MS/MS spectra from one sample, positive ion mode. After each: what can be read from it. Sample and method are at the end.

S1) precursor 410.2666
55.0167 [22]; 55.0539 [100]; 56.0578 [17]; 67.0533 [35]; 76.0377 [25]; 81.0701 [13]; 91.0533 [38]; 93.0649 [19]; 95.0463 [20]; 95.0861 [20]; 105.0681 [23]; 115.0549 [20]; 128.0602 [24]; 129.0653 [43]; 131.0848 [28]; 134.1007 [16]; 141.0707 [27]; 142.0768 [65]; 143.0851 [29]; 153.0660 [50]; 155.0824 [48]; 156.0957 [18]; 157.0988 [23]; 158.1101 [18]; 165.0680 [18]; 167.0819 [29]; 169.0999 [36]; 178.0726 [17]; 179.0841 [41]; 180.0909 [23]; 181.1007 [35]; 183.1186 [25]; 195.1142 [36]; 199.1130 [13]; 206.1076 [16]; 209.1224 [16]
By mass alone: 95.0861 C7H11+, 81.0701 C6H9+, 76.0377 C2H6NO2+, 55.0539 C4H7+, 55.0167 C3H3O+. Retention time: 1.6 min.

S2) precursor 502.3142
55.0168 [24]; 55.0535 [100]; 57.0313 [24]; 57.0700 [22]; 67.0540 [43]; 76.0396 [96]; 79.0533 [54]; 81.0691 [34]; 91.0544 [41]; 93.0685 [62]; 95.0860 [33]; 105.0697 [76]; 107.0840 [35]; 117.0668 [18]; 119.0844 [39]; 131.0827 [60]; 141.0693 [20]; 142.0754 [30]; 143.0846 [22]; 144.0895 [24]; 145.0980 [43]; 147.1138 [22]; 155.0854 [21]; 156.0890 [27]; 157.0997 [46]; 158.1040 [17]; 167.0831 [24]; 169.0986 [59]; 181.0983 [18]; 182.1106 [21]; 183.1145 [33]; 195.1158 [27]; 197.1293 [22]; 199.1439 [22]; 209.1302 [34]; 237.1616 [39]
Best ion formula, uncertain: C29H44NO6+. Retention time: 1.7 min.
Annotated peaks: 55.0168 = C3H3O+; 55.0535 = C4H7+; 57.0700 = C4H9+; 67.0540 = C5H7+; 76.0396 = C2H6NO2+; 79.0533 = C6H7+; 81.0691 = C6H9+; 91.0544 = C7H7+; 93.0685 = C7H9+; 95.0860 = C7H11+; 105.0697 = C8H9+; 107.0840 = C8H11+; 119.0844 = C9H11+; 141.0693 = C11H9+; 143.0846 = C11H11+; 155.0854 = C12H11+; 157.0997 = C12H13+; 183.1145 = C14H15+; 195.1158 = C15H15+; 209.1302 = C16H17+; 237.1616 = C18H21+

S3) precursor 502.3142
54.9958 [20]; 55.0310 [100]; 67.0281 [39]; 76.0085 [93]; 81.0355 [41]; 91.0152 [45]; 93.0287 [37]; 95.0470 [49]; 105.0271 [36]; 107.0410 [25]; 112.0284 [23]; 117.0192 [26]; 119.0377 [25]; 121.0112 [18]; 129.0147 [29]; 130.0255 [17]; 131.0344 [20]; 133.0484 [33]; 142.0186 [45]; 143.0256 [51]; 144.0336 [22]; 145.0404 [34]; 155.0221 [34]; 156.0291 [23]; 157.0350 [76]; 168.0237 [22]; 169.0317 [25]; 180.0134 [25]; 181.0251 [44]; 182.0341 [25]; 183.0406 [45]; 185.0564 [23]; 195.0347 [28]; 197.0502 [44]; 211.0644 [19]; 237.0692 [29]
Best ion formula, uncertain: C29H44NO6+. A better scan would help confirm this. Some main peaks are unassigned, so the spectrum may be mixed. Retention time: 1.7 min.

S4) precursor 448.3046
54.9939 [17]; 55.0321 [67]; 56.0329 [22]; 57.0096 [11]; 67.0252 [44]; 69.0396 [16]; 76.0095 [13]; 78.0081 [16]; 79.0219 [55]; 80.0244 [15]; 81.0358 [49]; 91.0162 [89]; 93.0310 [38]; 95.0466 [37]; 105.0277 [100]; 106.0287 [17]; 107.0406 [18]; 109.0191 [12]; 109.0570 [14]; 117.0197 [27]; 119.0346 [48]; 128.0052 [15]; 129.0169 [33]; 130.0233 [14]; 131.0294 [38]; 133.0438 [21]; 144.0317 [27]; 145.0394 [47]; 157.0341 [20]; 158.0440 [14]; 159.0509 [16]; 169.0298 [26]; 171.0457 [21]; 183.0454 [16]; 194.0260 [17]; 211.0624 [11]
Ion formula C26H42NO5+; adduct and structure open. A better scan would help confirm this. Some main peaks are unassigned, so the spectrum may be mixed. Retention time: 1.7 min.

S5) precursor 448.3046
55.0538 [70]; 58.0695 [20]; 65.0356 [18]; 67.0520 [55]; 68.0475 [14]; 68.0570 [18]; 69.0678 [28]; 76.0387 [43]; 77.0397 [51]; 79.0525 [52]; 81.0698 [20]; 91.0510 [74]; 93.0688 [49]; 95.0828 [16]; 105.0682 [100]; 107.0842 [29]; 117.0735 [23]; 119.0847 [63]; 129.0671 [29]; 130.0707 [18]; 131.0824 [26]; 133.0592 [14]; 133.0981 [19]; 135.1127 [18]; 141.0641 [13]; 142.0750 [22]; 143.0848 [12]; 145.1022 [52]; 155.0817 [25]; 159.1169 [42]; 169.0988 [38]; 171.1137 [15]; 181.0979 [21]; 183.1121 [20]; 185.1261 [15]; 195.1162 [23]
C26H42NO5+; most likely C26H41NO5 as [M+H]+. No structure assigned. Likely class: Steroids and steroid derivatives. Retention time: 1.7 min.
Annotated peaks: 55.0538 = C4H7+; 76.0387 = C2H6NO2+; 77.0397 = C6H5+; 79.0525 = C6H7+; 81.0698 = C6H9+; 93.0688 = C7H9+; 105.0682 = C8H9+; 107.0842 = C8H11+; 119.0847 = C9H11+; 143.0848 = C11H11+; 145.1022 = C11H13+; 159.1169 = C12H15+; 195.1162 = C15H15+

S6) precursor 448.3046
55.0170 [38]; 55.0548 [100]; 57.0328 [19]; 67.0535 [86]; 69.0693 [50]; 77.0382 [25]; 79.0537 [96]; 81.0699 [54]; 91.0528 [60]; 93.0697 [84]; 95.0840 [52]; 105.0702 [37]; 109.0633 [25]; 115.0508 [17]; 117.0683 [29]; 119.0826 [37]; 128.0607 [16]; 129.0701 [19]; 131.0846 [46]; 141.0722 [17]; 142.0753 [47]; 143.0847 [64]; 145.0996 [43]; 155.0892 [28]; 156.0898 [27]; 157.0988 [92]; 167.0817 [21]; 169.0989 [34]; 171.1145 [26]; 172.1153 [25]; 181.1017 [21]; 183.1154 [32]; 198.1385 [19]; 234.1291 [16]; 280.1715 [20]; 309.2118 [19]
C26H42NO5+; most likely C26H41NO5 as [M+H]+. No structure assigned. Likely class: Steroids and steroid derivatives. Retention time: 1.7 min.
Annotated peaks: 55.0170 = C3H3O+; 55.0548 = C4H7+; 57.0328 = C3H5O+; 67.0535 = C5H7+; 69.0693 = C5H9+; 77.0382 = C6H5+; 79.0537 = C6H7+; 81.0699 = C6H9+; 91.0528 = C7H7+; 93.0697 = C7H9+; 95.0840 = C7H11+; 105.0702 = C8H9+; 109.0633 = C7H9O+; 117.0683 = C9H9+; 129.0701 = C10H9+; 131.0846 = C10H11+; 143.0847 = C11H11+; 145.0996 = C11H13+; 169.0989 = C13H13+; 171.1145 = C13H15+; 181.1017 = C14H13+; 183.1154 = C14H15+; 234.1291 = C17H16N+

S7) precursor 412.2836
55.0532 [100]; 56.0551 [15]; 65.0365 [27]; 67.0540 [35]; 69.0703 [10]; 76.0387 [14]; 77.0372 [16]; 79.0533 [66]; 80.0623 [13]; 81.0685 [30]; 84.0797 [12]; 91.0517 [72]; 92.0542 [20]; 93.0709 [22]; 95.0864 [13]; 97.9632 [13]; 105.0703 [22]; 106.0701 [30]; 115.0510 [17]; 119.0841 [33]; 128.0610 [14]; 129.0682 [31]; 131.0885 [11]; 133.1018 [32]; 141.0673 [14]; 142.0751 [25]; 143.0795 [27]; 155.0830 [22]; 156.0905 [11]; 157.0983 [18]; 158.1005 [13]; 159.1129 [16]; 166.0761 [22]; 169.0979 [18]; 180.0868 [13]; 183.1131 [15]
Best ion formula, uncertain: C26H38NO3+. Another ion of the same compound would help confirm this. Retention time: 1.7 min.
Annotated peaks: 55.0532 = C4H7+; 67.0540 = C5H7+; 69.0703 = C5H9+; 76.0387 = C2H6NO2+; 77.0372 = C6H5+; 79.0533 = C6H7+; 81.0685 = C6H9+; 84.0797 = C5H10N+; 93.0709 = C7H9+; 95.0864 = C7H11+; 105.0703 = C8H9+; 119.0841 = C9H11+; 129.0682 = C10H9+; 133.1018 = C10H13+

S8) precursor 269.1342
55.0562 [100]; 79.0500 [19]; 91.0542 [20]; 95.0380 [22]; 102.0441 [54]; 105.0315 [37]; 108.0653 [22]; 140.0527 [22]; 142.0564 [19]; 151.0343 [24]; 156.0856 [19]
By mass alone: 108.0653 C3H10NO3+, 91.0542 C7H7+. Commonly read as 91.0542 (benzyl or tropylium), though other structures fit. Retention time: 1.8 min.

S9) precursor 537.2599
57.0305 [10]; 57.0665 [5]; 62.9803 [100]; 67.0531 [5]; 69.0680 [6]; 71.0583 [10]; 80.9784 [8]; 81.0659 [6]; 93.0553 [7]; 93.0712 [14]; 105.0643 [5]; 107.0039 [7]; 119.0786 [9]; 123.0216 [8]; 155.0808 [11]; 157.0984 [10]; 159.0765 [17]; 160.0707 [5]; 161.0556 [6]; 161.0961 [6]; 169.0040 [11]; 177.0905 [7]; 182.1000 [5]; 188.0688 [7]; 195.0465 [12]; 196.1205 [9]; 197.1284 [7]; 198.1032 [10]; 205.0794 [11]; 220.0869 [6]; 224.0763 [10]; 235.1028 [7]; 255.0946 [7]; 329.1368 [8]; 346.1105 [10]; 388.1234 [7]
By mass alone: 105.0643 C3H9N2O2+, 93.0712 C7H9+, 69.0680 C5H9+. Retention time: 1.8 min.

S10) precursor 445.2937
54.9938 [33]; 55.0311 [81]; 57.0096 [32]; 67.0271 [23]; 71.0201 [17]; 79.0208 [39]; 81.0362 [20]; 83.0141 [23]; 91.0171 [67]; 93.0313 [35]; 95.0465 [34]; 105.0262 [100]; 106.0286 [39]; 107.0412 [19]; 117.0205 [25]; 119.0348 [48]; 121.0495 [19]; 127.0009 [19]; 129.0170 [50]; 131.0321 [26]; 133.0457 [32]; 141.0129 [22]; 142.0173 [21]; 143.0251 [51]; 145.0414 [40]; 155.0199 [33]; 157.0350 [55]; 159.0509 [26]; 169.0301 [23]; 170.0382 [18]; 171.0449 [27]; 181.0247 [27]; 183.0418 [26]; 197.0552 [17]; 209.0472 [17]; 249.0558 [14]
Ion formula C27H41O5+; adduct and structure open. A better scan would help confirm this. Some main peaks are unassigned, so the spectrum may be mixed. Retention time: 1.8 min.

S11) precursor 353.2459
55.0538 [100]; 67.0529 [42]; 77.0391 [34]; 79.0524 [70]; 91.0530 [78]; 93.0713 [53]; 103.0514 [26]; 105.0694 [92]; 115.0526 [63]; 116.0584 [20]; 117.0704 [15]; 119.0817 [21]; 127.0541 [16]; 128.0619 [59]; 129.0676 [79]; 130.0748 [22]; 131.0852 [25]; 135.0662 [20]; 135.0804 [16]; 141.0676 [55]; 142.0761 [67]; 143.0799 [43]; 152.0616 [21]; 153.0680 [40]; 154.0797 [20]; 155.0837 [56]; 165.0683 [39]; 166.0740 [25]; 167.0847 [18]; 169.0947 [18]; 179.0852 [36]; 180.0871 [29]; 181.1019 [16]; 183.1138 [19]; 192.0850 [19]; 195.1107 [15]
Best ion formula, uncertain: C24H33O2+. Retention time: 1.8 min.
Annotated peaks: 55.0538 = C4H7+; 67.0529 = C5H7+; 77.0391 = C6H5+; 79.0524 = C6H7+; 91.0530 = C7H7+; 105.0694 = C8H9+; 115.0526 = C9H7+; 117.0704 = C9H9+; 127.0541 = C10H7+; 131.0852 = C10H11+; 135.0804 = C9H11O+; 153.0680 = C12H9+; 155.0837 = C12H11+; 165.0683 = C13H9+; 167.0847 = C13H11+; 179.0852 = C14H11+; 181.1019 = C14H13+
Ranked candidates for C24H32O2 [M+H]+: CC(C=CC1CC1(C)c1ccc2c(c1)C(C)(C)CCC2(C)C)=CC(=O)O (22%); CCOC(=O)C=C(C)C=CC1=C(C#CC2=C(C)CCCC2(C)C)CCC1 (5%); COC(=O)C1CCC2CCC3C(=C2C1)C=CC1=C2CCCCC2CCC13 (4%); none of these (69%)

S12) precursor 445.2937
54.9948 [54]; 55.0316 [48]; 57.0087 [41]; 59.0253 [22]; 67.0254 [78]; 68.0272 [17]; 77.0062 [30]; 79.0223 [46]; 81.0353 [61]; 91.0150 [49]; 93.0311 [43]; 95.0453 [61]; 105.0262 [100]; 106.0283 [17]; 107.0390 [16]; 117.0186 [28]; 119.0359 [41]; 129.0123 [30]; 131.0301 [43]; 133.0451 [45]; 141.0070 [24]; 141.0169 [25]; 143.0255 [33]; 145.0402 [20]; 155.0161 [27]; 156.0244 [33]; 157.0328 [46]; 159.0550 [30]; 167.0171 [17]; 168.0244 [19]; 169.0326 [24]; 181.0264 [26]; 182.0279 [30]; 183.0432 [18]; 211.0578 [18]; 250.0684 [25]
Ion formula C27H41O5+; adduct and structure open. A better scan would help confirm this. Some main peaks are unassigned, so the spectrum may be mixed. Retention time: 1.8 min.

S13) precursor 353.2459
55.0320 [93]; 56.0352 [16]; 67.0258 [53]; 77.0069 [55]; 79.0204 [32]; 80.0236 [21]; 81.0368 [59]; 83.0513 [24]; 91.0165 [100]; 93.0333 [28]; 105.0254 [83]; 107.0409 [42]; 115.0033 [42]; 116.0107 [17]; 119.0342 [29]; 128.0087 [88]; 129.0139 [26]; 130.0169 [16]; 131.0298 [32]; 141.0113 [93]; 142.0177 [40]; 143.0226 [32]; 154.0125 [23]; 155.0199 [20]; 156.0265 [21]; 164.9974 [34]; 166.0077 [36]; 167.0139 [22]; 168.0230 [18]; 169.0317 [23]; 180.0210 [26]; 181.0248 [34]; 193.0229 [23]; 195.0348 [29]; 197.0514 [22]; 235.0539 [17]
Best ion formula, uncertain: C24H33O2+. A better scan would help confirm this. Some main peaks are unassigned, so the spectrum may be mixed. Retention time: 1.9 min.

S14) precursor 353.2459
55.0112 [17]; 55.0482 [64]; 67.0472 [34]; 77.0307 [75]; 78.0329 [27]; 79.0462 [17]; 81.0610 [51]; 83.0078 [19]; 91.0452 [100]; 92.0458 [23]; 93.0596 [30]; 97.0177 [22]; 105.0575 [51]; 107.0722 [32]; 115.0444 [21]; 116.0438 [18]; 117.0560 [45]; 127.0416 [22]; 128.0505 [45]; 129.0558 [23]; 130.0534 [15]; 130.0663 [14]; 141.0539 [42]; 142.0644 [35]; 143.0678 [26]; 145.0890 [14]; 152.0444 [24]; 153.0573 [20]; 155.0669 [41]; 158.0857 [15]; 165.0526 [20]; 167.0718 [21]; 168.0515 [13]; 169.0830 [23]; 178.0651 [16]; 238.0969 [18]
Best ion formula, uncertain: C24H33O2+. A better scan would help confirm this. Some main peaks are unassigned, so the spectrum may be mixed. Retention time: 1.9 min.

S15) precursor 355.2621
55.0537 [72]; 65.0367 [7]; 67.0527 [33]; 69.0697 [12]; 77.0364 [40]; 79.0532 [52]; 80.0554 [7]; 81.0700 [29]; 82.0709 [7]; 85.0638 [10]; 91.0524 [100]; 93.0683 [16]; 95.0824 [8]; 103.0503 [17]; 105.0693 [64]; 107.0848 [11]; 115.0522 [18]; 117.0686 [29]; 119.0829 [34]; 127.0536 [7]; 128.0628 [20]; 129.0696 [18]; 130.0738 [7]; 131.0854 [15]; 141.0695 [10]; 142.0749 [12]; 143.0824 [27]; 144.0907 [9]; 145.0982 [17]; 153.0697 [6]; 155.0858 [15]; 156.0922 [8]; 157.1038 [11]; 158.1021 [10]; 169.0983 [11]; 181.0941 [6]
Best ion formula, uncertain: C24H35O2+. Another ion of the same compound would help confirm this. Retention time: 1.9 min.
Annotated peaks: 55.0537 = C4H7+; 67.0527 = C5H7+; 69.0697 = C5H9+; 79.0532 = C6H7+; 81.0700 = C6H9+; 85.0638 = C5H9O+; 91.0524 = C7H7+; 93.0683 = C7H9+; 105.0693 = C8H9+; 107.0848 = C8H11+; 117.0686 = C9H9+; 127.0536 = C10H7+; 129.0696 = C10H9+; 131.0854 = C10H11+; 141.0695 = C11H9+; 153.0697 = C12H9+; 155.0858 = C12H11+

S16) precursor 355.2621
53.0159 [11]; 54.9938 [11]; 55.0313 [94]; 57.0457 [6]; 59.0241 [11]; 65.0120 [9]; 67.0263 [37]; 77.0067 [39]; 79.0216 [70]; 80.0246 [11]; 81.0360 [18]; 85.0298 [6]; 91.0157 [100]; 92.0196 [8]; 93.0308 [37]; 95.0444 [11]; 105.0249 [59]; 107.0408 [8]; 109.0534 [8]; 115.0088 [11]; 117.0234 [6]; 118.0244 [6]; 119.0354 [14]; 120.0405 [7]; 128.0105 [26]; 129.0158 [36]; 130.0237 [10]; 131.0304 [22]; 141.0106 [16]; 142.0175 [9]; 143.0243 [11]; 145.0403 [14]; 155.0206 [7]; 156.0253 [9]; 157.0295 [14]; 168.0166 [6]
Best ion formula, uncertain: C24H35O2+. Another ion of the same compound would help confirm this. Some main peaks are unassigned, so the spectrum may be mixed. Retention time: 1.9 min.

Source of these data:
Organism or sample type: Antarctic bacteria
Acquired on: Agilent QTOF
Medium: CGA
Title: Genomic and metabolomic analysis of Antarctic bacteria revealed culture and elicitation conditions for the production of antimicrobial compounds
Tags: Metabolome, Antarctic, Bacteria
Repository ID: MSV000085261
